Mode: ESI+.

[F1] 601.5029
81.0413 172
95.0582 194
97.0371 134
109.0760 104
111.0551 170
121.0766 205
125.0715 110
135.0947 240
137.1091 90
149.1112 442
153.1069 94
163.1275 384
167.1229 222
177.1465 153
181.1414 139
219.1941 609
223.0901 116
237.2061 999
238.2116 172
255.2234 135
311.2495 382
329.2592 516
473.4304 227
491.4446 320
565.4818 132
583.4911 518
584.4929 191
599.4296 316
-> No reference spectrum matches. No confident formula. Precursor loses H2O to 583.4911, 2 H2O to 565.4818. Low-mass fragments fit 125.0715 C6H9N2O+, 111.0551 C5H7N2O+, 109.0760 C6H9N2+. Eluted at 6.8 min.

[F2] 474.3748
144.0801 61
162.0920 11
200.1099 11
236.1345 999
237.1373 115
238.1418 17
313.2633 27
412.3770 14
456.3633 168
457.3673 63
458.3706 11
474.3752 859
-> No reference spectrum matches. No confident formula. Precursor loses H2O to 456.3633. Low-mass fragments fit 144.0801 C10H10N+. Eluted at 5.3 min.

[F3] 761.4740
101.0445 155
120.9417 121
263.2202 45
305.2345 253
337.2624 46
361.2641 117
362.2707 35
363.2731 35
461.2009 91
462.2015 51
499.2467 43 C25H40O8P+
599.5022 119
600.5063 348
601.5116 180
602.5154 41
639.4985 36
641.5190 213
642.5184 102 C39H71NaO5+•
643.5200 35
661.4799 117
662.4834 95
663.4966 999 C41H68NaO5+
664.4972 401
665.4989 63
758.4236 89
758.5833 37
759.4396 55
761.4760 356 C41H71NaO9P+ precursor
-> Likely the lipid PA 38:5;O (C41H71O9P, [M+Na]+). Eluted at 9.0 min.

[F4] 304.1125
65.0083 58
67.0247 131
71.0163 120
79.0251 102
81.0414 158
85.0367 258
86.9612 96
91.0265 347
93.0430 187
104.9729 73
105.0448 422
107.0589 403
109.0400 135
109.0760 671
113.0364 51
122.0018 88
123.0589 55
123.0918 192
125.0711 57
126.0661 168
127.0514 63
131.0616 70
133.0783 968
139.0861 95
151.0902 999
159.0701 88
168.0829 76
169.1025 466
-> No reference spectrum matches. No confident formula. Low-mass fragments fit 126.0661 C5H8N3O+, 125.0711 C6H9N2O+, 123.0918 C7H11N2+, 109.0760 C6H9N2+, 109.0400 C5H5N2O+, 105.0448 C6H5N2+. Eluted at 2.6 min.

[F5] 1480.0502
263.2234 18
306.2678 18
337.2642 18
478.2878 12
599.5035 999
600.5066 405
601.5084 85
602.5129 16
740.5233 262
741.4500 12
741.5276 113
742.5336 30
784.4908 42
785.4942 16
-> Composition C82H149N2O16P2+; not identified further. Another ion of the same compound would help confirm this. Some main peaks are unassigned, so the spectrum may be mixed. Eluted at 9.3 min.

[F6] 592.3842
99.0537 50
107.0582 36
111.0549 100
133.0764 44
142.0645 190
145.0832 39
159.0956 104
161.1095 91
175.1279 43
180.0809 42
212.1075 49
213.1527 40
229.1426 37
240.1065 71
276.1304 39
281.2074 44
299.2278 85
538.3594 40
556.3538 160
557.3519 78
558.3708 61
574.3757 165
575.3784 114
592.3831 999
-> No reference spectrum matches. No confident formula. Low-mass fragments fit 142.0645 C10H8N+, 133.0764 C8H9N2+, 111.0549 C5H7N2O+. Eluted at 3.8 min.

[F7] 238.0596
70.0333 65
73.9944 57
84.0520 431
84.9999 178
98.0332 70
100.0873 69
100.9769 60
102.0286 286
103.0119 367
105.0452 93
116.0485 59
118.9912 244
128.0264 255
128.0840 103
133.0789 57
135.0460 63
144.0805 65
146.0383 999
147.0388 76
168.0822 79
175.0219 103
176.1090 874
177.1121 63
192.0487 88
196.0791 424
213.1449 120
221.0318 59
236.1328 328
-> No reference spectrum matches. No confident formula. Low-mass fragments fit 105.0452 C6H5N2+. Eluted at 0.4 min.

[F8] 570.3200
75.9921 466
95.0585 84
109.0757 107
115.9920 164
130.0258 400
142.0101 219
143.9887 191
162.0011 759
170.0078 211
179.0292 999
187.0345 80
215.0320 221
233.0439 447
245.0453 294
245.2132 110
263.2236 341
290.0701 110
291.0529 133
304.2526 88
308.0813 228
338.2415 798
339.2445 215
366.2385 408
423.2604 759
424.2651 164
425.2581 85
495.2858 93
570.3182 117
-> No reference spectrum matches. No confident formula. Low-mass fragments fit 170.0078 C6H4NO5+, 109.0757 C6H9N2+. Eluted at 4.9 min.

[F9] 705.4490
109.0753 80
120.9419 159
148.0126 39
165.0721 37
184.9619 60 C4H3NaO5P+
263.2210 41 C14H31O4+
346.0187 37
425.1942 38
437.1937 65
439.2150 88
443.2005 51
495.2626 143
496.2578 56
551.3282 160
552.3328 55
585.4868 766 C36H66NaO4+
586.4906 275
587.5021 92
607.3895 226
607.4697 999 C38H64NaO4+
608.4703 341
609.4793 113
663.4517 128
664.4564 67
702.4358 46
703.4213 46
703.4676 42
705.4468 356 C38H67NaO8P+ precursor
-> Likely the lipid PA 35:4 (C38H67O8P, [M+Na]+). Eluted at 9.0 min.

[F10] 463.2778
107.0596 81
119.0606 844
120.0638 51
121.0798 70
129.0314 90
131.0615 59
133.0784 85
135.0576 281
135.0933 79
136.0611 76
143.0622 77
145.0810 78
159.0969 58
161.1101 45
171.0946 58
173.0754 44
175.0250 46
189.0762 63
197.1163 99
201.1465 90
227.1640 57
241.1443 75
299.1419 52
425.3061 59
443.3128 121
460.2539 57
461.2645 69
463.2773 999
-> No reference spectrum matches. No confident formula. Low-mass fragments fit 119.0606 C7H7N2+, 107.0596 C6H7N2+. Eluted at 4.5 min.

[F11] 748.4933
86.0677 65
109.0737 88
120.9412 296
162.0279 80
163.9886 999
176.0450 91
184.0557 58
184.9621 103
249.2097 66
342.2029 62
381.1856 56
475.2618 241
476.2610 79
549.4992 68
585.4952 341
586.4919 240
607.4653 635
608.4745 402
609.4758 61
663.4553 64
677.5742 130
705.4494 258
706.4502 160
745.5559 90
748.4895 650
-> Composition C40H72NNaO8P+; not identified further. Another ion of the same compound would help confirm this. Eluted at 7.9 min.

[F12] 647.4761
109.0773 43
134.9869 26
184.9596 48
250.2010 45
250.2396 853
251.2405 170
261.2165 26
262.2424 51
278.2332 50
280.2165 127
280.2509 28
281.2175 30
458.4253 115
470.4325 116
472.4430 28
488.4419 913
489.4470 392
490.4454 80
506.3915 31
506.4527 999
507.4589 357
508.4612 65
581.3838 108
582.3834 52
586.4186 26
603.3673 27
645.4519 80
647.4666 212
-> Composition C34H68N2O7P+; not identified further. Eluted at 6.2 min.

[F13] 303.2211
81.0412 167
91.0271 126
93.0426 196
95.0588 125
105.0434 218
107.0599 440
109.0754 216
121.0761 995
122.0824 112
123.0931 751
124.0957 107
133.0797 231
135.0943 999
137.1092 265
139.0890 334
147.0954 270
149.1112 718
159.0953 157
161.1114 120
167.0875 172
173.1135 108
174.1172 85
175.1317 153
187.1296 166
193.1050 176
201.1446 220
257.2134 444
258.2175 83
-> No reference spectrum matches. No confident formula. Eluted at 6.7 min.

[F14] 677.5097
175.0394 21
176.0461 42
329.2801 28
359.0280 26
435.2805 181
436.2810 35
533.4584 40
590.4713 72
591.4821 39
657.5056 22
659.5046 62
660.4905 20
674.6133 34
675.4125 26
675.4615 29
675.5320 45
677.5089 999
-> Ion formula probably C37H70N2NaO7+. Eluted at 7.6 min.

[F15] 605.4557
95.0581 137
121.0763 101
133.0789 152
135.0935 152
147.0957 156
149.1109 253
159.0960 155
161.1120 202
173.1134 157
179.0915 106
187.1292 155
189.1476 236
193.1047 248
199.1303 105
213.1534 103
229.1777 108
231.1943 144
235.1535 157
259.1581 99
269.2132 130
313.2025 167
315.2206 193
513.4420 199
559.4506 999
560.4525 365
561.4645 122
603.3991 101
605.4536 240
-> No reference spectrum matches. No confident formula. Precursor loses CO2 to 561.4645, CH2O2 to 559.4506. Low-mass fragments fit 121.0763 C7H9N2+. Eluted at 6.5 min.

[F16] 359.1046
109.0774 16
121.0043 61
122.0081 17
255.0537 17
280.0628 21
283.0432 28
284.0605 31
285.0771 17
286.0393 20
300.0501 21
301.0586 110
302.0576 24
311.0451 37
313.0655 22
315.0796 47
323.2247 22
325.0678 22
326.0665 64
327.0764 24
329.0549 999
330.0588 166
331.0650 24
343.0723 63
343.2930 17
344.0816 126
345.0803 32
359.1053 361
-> Reads as iron adduct ion (FeC14H25NO6+). Eluted at 4.7 min.

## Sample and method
Source given for the study: Several mushrooms species
Instrument: impact HD
Run details: setting: wild collected, mushroom festival, rural; material: mushroom fruiting body tissue; extract: methanol
Data set: Mount Pisgah Mushrooms 2019 Samples
